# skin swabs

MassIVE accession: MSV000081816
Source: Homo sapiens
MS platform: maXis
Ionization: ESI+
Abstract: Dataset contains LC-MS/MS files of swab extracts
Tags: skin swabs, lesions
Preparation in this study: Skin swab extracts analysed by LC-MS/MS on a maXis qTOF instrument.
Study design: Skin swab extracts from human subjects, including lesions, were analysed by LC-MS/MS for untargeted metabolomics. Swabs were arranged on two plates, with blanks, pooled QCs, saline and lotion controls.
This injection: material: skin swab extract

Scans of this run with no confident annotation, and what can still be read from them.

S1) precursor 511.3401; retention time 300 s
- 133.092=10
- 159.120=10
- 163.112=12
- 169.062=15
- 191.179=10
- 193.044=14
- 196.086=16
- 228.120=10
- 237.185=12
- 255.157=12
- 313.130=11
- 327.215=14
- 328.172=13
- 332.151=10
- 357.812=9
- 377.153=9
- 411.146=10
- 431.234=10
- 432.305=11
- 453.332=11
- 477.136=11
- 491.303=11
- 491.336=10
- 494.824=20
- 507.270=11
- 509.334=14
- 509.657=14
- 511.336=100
Tentative composition C30H48NaO5+. This ion alone may not settle the call.

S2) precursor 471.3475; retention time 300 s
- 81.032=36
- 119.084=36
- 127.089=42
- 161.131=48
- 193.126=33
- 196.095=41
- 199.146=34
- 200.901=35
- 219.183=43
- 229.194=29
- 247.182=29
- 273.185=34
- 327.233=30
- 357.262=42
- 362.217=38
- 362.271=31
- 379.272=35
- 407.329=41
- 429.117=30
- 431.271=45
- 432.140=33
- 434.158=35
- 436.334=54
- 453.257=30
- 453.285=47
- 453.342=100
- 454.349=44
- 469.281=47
The ion is C30H47O4+. Much of the strong signal is not assigned to this ion.

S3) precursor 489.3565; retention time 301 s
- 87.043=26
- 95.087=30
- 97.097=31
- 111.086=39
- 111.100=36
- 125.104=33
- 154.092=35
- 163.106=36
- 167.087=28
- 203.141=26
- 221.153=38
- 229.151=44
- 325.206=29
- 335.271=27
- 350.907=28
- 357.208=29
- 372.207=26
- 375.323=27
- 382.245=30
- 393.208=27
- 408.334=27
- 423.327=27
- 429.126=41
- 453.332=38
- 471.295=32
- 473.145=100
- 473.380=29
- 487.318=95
Tentative composition C30H49O5+. A better scan would help confirm this. Much of the strong signal is not assigned to this ion.

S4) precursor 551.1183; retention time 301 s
- 149.024=39 <C8H5O3+>
- 193.050=100 <C10H9O4+>
- 194.053=9
- 228.123=3
- 341.065=12 <C18H13O7+>
- 359.070=6
- 385.090=52
- 386.095=13
- 387.100=4
- 533.113=8 <C28H21O11+ (loss of H2O)>
- 534.112=7
C28H23O12+; most likely C28H22O12 as [M+H]+. No structure assigned.
Chance of each structure for C28H22O12 [M+H]+: O=C(O)c1ccc(C(=O)OCCOC(=O)c2ccc(C(=O)OCCOC(=O)c3ccc(C(=O)O)cc3)cc2)cc1, p=0.43 | not listed, p=0.57

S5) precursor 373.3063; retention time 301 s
- 226.217=100 <C14H28NO+>
- 227.220=14
- 373.307=75 <precursor>
[M+H]+ of C20H40N2O4; a weak lead is CCCCCCCCCCCC(=O)NCCN(CCO)CCC(=O)OC or something close to it.
Chance of each structure for C20H40N2O4 [M+H]+: CCCCCCCCCCCC(=O)NCCN(CCO)CCC(=O)OC, p=0.36 | CCCCCCCCCCCC(=O)NCCN(CCO)CCOC(C)=O (in silico), p=0.04 | CCCCCCCCCCCC(=O)NCCN(CCO)CCCC(=O)O, p=0.04 | not listed, p=0.56

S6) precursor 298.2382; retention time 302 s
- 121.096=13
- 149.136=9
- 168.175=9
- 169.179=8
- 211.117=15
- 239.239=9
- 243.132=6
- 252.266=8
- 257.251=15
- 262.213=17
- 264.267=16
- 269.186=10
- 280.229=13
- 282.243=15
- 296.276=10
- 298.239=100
Tentative composition C17H32NO3+.

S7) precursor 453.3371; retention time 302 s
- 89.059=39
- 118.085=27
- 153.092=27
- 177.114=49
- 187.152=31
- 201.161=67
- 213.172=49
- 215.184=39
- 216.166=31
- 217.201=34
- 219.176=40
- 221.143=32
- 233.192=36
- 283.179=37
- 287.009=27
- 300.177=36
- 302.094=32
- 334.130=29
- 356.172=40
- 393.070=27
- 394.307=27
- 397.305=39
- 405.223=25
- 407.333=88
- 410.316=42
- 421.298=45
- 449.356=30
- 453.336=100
The ion is C30H45O3+. A better scan would help confirm this. Much of the strong signal is not assigned to this ion.

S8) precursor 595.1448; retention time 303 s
- 149.023=18 <C8H5O3+>
- 150.025=4
- 193.049=100 <C10H9O4+>
- 194.053=12
- 211.061=4 <C10H11O5+>
- 237.076=74 <C12H13O5+>
- 238.085=5
- 311.124=4
- 341.067=14
- 385.093=69
- 386.096=20
- 387.097=4
- 429.118=34 <C22H21O9+>
- 430.121=10
- 431.118=3
- 533.099=3
- 533.126=4
- 534.107=5
- 577.134=70 <C30H25O12+ (loss of H2O)>
- 578.142=27
- 579.146=8
Tentatively O=C(O)c1ccc(C(=O)OCCOC(=O)c2ccc(C(=O)OCCOC(=O)c3ccc(C(=O)OCCO)cc3)cc2)cc1 (C30H26O13, [M+H]+).
Chance of each structure for C30H26O13 [M+H]+: O=C(O)c1ccc(C(=O)OCCOC(=O)c2ccc(C(=O)OCCOC(=O)c3ccc(C(=O)OCCO)cc3)cc2)cc1, p=0.60 | not listed, p=0.40

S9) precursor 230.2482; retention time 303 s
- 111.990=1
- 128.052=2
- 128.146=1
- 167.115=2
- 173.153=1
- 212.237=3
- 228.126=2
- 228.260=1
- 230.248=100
Tentative composition C14H32NO+.

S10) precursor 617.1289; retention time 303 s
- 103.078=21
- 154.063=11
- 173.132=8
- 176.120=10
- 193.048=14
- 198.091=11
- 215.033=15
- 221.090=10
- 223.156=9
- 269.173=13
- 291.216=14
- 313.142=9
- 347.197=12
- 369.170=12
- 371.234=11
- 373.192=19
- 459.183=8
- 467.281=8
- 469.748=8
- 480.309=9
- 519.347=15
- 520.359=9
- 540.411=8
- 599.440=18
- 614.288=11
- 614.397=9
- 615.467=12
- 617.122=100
Tentative composition C30H26NaO13+. This ion alone may not settle the call.

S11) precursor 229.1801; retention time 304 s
- 97.064=7 <C6H9O+>
- 111.079=5 <C7H11O+>
- 137.134=6
- 141.092=6 <C8H13O2+ (loss of C5H12O)>
- 155.144=10 <C10H19O+ (loss of C3H6O2)>
- 173.155=7 <C10H21O2+ (loss of C3H4O)>
- 174.157=5
- 178.168=6
- 212.235=5
- 229.180=100 <precursor>
Tentative composition C13H25O3+.
Chance of each structure for C13H24O3 [M+H]+: CCCCCCCCCC(=O)OCC1CO1, p=0.04 | CCC(=O)OCC=C(C)CCCC(C)CO (in silico), p=0.03 | not listed, p=0.93

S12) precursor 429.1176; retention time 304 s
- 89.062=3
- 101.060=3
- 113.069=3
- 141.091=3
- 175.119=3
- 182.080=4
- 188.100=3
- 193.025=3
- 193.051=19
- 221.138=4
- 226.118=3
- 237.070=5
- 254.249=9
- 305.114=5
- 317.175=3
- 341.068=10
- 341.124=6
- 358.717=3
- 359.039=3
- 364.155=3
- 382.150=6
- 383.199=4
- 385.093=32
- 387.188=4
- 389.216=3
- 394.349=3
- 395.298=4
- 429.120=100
Candidate ion formulas, none certain: C22H21O9+, score 0.40.

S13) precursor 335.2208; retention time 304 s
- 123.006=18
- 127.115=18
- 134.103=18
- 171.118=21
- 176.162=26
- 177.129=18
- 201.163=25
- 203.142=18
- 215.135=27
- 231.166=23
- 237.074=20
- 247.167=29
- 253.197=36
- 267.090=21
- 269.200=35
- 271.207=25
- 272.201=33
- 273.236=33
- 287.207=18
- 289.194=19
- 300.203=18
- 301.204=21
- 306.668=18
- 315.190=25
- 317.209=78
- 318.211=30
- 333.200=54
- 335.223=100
C20H31O4+; most likely C20H30O4 as [M+H]+. No structure assigned. Much of the strong signal is not assigned to this ion.

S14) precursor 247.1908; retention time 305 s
- 85.102=25 <C6H13+>
- 86.103=24
- 95.085=17 <C7H11+>
- 155.144=100 <C10H19O+ (loss of C3H8O3)>
- 155.854=7
- 156.152=31
- 160.987=18
- 229.180=68 <C13H25O3+ (loss of H2O)>
- 230.179=30
- 245.075=18
- 247.187=38
Tentatively the lipid MG 10:0 (C13H26O4, [M+H]+).

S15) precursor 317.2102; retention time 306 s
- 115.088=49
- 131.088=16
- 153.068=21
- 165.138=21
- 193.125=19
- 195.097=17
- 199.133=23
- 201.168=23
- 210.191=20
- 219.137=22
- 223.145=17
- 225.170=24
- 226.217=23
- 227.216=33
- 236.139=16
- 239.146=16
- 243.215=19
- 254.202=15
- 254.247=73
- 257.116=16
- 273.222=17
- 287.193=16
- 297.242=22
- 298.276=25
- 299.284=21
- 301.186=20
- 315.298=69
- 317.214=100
Tentative composition C20H29O3+. A better scan would help confirm this. Much of the strong signal is not assigned to this ion.

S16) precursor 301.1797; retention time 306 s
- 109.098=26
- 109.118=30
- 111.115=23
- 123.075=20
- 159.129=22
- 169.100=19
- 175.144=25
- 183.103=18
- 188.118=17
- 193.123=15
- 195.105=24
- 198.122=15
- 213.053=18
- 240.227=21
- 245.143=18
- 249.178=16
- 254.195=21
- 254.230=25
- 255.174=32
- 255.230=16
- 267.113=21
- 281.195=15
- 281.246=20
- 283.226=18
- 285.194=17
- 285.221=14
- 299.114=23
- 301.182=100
Tentative composition C19H25O3+. Much of the strong signal is not assigned to this ion.

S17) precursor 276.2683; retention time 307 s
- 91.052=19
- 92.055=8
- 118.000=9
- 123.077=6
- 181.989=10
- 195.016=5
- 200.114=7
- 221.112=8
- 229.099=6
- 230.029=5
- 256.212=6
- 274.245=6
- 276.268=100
Tentative composition C19H34N+. A better scan would help confirm this.

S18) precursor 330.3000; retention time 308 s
- 84.081=12 <C5H10N+>
- 109.099=8
- 130.082=10
- 133.075=7
- 142.138=8
- 149.057=16
- 163.076=7
- 177.130=9
- 211.213=28
- 213.781=8
- 241.113=8
- 243.153=8
- 249.158=11
- 251.046=9
- 254.244=7
- 257.193=7
- 264.266=7 <C18H34N+ (loss of CH6O3)>
- 269.147=7
- 272.078=8
- 277.229=7
- 285.187=9
- 294.214=7
- 294.280=100 <C19H36NO+ (loss of 2 H2O)>
- 303.163=11
- 312.293=14 <C19H38NO2+ (loss of H2O)>
- 312.322=11
- 315.144=7
- 330.302=19 <precursor>
Tentative composition C19H40NO3+.

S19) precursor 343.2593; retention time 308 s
- 95.090=5
- 105.036=10
- 111.045=5 <C6H7O2+>
- 127.085=16 <C6H11N2O+>
- 128.068=17
- 136.122=6
- 143.082=12 <C6H11N2O2+>
- 145.100=13 <C11H13+>
- 161.093=11 <C6H13N2O3+>
- 183.171=7
- 199.168=7 <C12H23O2+>
- 205.157=4
- 219.029=8
- 226.217=59 <C14H28NO+>
- 227.225=5
- 240.234=21 <C15H30NO+>
- 241.238=6
- 254.977=4
- 261.186=7 <C17H25O2+ (loss of CH10N2O2)>
- 272.218=6
- 289.224=7
- 301.184=6
- 325.249=100 <C18H33N2O3+ (loss of H2O)>
- 326.257=21
- 327.197=6
- 327.216=8
- 327.325=6
- 343.260=28 <precursor>
C18H35N2O4+; most likely C18H34N2O4 as [M+H]+. No structure assigned. Likely class: Carboxylic acids and derivatives. A better scan would help confirm this.
